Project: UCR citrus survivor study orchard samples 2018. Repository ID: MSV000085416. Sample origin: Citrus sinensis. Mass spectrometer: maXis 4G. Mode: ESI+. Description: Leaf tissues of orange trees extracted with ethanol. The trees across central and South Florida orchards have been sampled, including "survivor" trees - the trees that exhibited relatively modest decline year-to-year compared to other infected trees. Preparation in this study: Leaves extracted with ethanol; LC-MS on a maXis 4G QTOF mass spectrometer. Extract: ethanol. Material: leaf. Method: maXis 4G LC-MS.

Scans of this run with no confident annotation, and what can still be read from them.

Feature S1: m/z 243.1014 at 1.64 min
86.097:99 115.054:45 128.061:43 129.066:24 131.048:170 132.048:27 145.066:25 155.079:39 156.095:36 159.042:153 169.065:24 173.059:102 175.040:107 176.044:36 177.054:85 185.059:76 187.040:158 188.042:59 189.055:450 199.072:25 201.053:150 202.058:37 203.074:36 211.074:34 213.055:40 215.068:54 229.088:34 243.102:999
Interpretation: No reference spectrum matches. No confident formula. Neutral losses: C3H6 to 201.053, C4H8 to 187.040, C5H8 to 175.040. Small ions: 115.054 C9H7+, 86.097 C5H12N+. Possible markers: 86.097 (leucine or isoleucine immonium).

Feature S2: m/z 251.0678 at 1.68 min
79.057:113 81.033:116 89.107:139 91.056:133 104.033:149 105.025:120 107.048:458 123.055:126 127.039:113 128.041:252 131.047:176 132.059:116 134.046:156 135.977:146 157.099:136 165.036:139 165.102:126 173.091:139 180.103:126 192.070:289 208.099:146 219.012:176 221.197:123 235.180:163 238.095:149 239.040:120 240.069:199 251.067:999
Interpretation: Ion formula probably C14H12NaO3+. This scan alone may not settle the call. Much of the strong signal is not assigned to this ion.

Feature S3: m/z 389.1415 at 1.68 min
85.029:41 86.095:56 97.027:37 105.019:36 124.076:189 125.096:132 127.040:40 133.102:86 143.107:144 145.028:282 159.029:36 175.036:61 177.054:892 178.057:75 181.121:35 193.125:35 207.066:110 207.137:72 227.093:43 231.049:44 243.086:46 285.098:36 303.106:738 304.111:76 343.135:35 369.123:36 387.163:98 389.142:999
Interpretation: Ion C15H26NaO10+, likely [M+Na]+ of C15H26O10; structure open. This scan alone may not settle the call. Estimated probability 0.73.
Annotated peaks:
m/z 85.029 C4H5O2+
m/z 97.027 C5H5O2+
m/z 105.019 C3H5O4+
m/z 125.096 C8H13O+
m/z 133.102 C10H13+
m/z 143.107 C8H15O2+
m/z 145.028 C9H5O2+
m/z 159.029 C6H7O5+
m/z 177.054 C10H9O3+
m/z 207.066 C11H11O4+
m/z 207.137 C13H19O2+
m/z 231.049 C9H11O7+
m/z 243.086 C11H15O6+
m/z 389.142 precursor

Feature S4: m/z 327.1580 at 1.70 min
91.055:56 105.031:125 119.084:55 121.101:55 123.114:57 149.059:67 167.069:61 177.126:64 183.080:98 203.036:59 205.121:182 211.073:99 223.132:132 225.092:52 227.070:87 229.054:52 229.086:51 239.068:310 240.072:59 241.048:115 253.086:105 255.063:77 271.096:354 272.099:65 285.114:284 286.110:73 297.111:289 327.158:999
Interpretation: Ion C20H23O4+, likely [M+H]+ of C20H22O4; structure open.

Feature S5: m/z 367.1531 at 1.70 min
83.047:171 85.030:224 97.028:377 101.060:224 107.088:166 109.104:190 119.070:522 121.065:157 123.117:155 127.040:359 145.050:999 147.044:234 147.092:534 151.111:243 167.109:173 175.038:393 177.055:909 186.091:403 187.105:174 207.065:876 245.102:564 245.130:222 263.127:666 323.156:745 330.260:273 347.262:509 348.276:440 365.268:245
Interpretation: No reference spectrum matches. No confident formula. Small ions: 147.092 C9H11N2+, 123.117 C9H15+, 121.065 C8H9O+, 119.070 C5H11O3+.

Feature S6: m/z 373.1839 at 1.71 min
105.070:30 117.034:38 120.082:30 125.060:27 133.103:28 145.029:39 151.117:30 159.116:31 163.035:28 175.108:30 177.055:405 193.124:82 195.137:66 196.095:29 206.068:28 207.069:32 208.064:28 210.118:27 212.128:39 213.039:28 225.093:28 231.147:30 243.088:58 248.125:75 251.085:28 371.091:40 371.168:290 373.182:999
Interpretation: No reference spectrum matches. No confident formula. Small ions: 159.116 C12H15+, 125.060 C7H9O2+, 105.070 C8H9+.

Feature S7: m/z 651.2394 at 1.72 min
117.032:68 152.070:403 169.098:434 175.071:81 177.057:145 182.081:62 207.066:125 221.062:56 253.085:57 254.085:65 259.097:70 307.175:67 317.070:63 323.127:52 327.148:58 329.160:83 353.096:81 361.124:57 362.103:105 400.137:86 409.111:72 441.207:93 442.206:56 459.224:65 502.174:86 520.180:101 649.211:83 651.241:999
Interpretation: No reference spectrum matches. Ranked ion formulas (unconfirmed): C30H39N2O14+ 0.18.

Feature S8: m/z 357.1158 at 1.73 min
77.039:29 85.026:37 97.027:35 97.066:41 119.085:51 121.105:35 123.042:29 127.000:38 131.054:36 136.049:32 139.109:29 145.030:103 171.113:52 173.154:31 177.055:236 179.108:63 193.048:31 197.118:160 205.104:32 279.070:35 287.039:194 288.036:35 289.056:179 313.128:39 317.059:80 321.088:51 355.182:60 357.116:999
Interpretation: Ion formula probably C14H22NaO9+. This scan alone may not settle the call.
